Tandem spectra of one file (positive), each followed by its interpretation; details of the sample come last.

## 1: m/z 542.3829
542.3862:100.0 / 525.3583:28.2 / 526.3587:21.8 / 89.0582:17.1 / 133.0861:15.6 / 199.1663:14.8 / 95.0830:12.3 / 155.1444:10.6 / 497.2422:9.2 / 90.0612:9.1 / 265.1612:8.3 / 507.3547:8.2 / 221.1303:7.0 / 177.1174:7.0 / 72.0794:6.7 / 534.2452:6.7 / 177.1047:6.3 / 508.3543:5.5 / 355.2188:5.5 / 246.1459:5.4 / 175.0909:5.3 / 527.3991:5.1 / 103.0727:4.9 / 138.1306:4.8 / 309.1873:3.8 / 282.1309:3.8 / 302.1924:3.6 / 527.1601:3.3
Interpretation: Mass differences fit NH3 to 525.3583. Small ions: 89.0582 C4H9O2+, 72.0794 C4H10N+. Retention time: 1.8 min.

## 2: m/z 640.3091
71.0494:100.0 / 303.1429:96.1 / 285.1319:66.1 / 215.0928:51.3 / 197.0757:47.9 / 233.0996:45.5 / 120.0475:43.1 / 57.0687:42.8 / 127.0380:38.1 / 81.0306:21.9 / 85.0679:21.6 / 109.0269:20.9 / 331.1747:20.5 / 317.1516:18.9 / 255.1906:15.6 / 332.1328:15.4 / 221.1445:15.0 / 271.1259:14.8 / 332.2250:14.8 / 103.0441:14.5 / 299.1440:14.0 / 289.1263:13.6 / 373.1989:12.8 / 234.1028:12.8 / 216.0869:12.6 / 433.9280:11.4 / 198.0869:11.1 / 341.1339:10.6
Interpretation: Small ions: 57.0687 C4H9+. Ranked ion formulas (unconfirmed): C30H51NNaO10S+ (score 0.10, explains 96%). Retention time: 1.8 min.

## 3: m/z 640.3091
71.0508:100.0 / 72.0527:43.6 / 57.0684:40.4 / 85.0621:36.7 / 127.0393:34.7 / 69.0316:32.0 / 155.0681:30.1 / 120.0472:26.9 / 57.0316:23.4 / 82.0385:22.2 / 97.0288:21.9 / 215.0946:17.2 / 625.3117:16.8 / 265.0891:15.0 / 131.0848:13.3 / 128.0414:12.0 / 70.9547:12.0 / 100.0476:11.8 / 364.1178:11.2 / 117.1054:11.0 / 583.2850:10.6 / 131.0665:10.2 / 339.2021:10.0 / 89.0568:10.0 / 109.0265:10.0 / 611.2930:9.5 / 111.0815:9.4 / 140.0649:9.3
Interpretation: Best ion formula, uncertain: C28H48NO15+. What was isolated is the M+2 isotope of that ion. Retention time: 1.8 min.

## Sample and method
Source: Antarctic bacteria
Mass spectrometer: Agilent QTOF
Preparation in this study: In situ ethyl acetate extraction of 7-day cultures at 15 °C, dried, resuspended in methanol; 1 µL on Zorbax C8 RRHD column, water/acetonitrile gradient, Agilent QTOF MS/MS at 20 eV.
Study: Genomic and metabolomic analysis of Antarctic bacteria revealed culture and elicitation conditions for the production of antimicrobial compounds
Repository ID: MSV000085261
